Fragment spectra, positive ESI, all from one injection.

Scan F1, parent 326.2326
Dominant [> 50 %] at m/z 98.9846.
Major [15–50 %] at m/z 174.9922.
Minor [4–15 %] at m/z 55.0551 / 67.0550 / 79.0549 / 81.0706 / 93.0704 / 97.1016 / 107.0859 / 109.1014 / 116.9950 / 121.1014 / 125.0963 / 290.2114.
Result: Best ion formula, uncertain: C18H32NO4+. Much of the strong signal is not assigned to this ion. Energy setting: 27.5.

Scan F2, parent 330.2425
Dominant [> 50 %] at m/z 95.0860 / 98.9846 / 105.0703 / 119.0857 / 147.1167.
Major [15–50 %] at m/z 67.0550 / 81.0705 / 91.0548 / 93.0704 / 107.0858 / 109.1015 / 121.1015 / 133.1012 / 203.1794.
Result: Best ion formula, uncertain: C21H32NO2+. (p = 0.64). Energy setting: 27.5.
Assigned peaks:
  m/z 67.0550 C5H7+
  m/z 81.0705 C6H9+
  m/z 91.0548 C7H7+
  m/z 93.0704 C7H9+
  m/z 95.0860 C7H11+
  m/z 105.0703 C8H9+
  m/z 107.0858 C8H11+
  m/z 109.1015 C8H13+
  m/z 119.0857 C9H11+
  m/z 121.1015 C9H13+
  m/z 133.1012 C10H13+ (loss of C11H19NO2)
  m/z 147.1167 C11H15+ (loss of C10H17NO2)
  m/z 203.1794 C15H23+ (loss of C6H9NO2)

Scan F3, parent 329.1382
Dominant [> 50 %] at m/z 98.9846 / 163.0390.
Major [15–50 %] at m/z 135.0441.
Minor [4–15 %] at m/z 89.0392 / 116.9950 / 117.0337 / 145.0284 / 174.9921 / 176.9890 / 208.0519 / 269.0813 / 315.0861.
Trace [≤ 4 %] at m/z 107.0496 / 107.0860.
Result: C19H21O5+; most likely C19H20O5 as [M+H]+. No structure assigned. Much of the strong signal is not assigned to this ion. Energy setting: 27.5.

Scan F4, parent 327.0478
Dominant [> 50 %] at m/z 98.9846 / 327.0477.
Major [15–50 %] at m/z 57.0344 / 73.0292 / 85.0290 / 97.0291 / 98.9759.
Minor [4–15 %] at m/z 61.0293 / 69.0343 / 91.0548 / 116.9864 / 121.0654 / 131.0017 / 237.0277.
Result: By mass alone: 121.0654 C8H9O+, 97.0291 C5H5O2+, 91.0548 C7H7+, 85.0290 C4H5O2+. Energy setting: 27.5.

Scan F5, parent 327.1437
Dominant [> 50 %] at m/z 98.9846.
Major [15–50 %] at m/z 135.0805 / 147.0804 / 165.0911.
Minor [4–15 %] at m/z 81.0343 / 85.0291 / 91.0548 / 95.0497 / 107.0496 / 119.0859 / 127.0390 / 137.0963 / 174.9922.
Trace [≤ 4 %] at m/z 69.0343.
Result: Best ion formula, uncertain: C16H23O7+. (p = 0.63). Energy setting: 27.5.
Assigned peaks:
  m/z 81.0343 C5H5O+
  m/z 85.0291 C4H5O2+
  m/z 91.0548 C7H7+
  m/z 95.0497 C6H7O+
  m/z 107.0496 C7H7O+
  m/z 119.0859 C9H11+
  m/z 127.0390 C6H7O3+
  m/z 135.0805 C9H11O+ (loss of C7H12O6)
  m/z 137.0963 C9H13O+ (loss of C7H10O6)
  m/z 147.0804 C10H11O+ (loss of C6H12O6)
  m/z 165.0911 C10H13O2+ (loss of C6H10O5)

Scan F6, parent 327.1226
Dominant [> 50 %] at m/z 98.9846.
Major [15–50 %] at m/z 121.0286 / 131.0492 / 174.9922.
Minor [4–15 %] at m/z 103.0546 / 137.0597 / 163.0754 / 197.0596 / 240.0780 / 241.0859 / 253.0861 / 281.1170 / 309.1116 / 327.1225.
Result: Best ion formula, uncertain: C19H19O5+. Much of the strong signal is not assigned to this ion. Energy setting: 27.5.

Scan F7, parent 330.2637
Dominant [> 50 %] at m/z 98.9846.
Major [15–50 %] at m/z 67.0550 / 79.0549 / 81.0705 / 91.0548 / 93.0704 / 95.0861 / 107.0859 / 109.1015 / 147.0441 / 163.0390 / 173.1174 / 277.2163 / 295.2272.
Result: C18H36NO4+; most likely C18H32O4 as [M+NH4]+. No structure assigned. (p = 0.92). Energy setting: 27.5.
Assigned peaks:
  m/z 67.0550 C5H7+
  m/z 79.0549 C6H7+
  m/z 81.0705 C6H9+
  m/z 91.0548 C7H7+
  m/z 93.0704 C7H9+
  m/z 95.0861 C7H11+
  m/z 107.0859 C8H11+
  m/z 109.1015 C8H13+
  m/z 173.1174 C9H17O3+ (loss of C9H19NO)
  m/z 277.2163 C18H29O2+ (loss of 2 H2O + NH3)
  m/z 295.2272 C18H31O3+ (loss of H2O + NH3)

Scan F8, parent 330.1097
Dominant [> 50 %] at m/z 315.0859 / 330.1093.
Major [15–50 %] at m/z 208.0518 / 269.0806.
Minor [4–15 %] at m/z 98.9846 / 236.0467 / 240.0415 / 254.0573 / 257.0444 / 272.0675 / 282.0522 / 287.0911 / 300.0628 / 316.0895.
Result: Formula candidates: C14H21NO6P+ 0.58. Assuming C14H21NO6P+: assigned ions: 300.0628 C12H15NO6P+, 282.0522 C12H13NO5P+, 254.0573 C11H13NO4P+, 240.0415 C10H11NO4P+, 236.0467 C11H11NO3P+, 98.9846 H4O4P+. Energy setting: 27.5.

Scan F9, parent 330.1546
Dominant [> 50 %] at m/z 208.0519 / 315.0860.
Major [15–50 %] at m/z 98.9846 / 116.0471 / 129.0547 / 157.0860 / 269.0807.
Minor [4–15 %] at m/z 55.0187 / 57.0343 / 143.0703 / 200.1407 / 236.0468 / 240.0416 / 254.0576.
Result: By mass alone: 157.0860 C8H13O3+, 143.0703 C7H11O3+, 129.0547 C6H9O3+. Energy setting: 27.5.

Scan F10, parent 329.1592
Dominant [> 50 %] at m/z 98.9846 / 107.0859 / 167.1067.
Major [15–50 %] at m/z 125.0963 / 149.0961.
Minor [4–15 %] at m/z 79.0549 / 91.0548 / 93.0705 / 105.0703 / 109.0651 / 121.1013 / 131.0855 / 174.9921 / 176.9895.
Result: C16H25O7+; most likely C16H24O7 as [M+H]+. No structure assigned. (p = 0.75). Energy setting: 27.5.
Assigned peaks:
  m/z 79.0549 C6H7+
  m/z 91.0548 C7H7+
  m/z 93.0705 C7H9+
  m/z 105.0703 C8H9+
  m/z 107.0859 C8H11+
  m/z 109.0651 C7H9O+
  m/z 121.1013 C9H13+
  m/z 125.0963 C8H13O+
  m/z 131.0855 C10H11+ (loss of C6H14O7)
  m/z 149.0961 C10H13O+ (loss of C6H12O6)
  m/z 167.1067 C10H15O2+ (loss of C6H10O5)

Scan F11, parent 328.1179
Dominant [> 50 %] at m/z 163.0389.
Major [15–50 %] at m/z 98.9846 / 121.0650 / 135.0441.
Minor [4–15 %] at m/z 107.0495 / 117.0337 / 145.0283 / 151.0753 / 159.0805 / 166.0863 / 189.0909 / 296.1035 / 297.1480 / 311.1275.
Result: C18H18NO5+; most likely C18H17NO5 as [M+H]+. No structure assigned. (p = 0.82). Energy setting: 27.5.
Ranked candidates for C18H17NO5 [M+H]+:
  O=C(O)CC(NC(=O)C=Cc1ccc(O)c(O)c1)c1ccccc1 (in silico) 0.12
  N-Caffeoylalanine, O=C(C=Cc1ccc(O)c(O)c1)NC(Cc1ccccc1)C(=O)O 0.10
  COC(=O)C(NC(=O)C=Cc1ccc(O)c(O)c1)c1ccccc1 0.08
  something else 0.70
Assigned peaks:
  m/z 107.0495 C7H7O+
  m/z 117.0337 C8H5O+
  m/z 121.0650 C8H9O+
  m/z 135.0441 C8H7O2+ (loss of C10H11NO3)
  m/z 145.0283 C9H5O2+ (loss of C9H13NO3)
  m/z 151.0753 C9H11O2+ (loss of C9H7NO3)
  m/z 159.0805 C11H11O+ (loss of C7H7NO4)
  m/z 163.0389 C9H7O3+ (loss of C9H11NO2)
  m/z 166.0863 C9H12NO2+ (loss of C9H6O3)
  m/z 189.0909 C12H13O2+ (loss of C6H5NO3)

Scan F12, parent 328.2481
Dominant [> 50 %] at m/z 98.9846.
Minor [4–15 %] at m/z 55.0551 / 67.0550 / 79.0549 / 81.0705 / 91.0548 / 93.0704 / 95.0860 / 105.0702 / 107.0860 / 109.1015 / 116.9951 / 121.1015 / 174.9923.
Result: C18H34NO4+; most likely C18H30O4 as [M+NH4]+. No structure assigned. Much of the strong signal is not assigned to this ion. Energy setting: 27.5.

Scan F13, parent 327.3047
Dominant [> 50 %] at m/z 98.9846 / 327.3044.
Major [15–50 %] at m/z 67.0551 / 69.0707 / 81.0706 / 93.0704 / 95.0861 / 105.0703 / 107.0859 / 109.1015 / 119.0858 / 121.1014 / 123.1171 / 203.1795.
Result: By mass alone: 123.1171 C9H15+, 121.1014 C9H13+, 119.0858 C9H11+, 109.1015 C8H13+, 107.0859 C8H11+, 105.0703 C8H9+, 95.0861 C7H11+, 93.0704 C7H9+, 81.0706 C6H9+. Energy setting: 27.5.

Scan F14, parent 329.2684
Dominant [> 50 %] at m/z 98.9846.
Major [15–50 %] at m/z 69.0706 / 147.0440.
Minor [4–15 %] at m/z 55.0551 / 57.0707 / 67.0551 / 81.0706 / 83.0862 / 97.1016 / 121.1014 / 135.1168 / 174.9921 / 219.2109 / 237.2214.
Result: By mass alone: 121.1014 C9H13+, 97.1016 C7H13+, 83.0862 C6H11+, 81.0706 C6H9+. Energy setting: 27.5.

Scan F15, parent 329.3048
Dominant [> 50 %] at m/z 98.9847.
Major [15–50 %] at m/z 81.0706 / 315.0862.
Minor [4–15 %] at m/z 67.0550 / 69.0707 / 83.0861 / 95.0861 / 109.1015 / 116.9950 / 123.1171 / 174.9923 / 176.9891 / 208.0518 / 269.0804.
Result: By mass alone: 109.1015 C8H13+, 95.0861 C7H11+. Energy setting: 27.5.

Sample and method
Species named by the depositors: Michelia maudiae
Mass spectrometer: Q Exactive
Dataset: Reference metabolome of Michelia maudiae, several tissues, redundant spectra removed
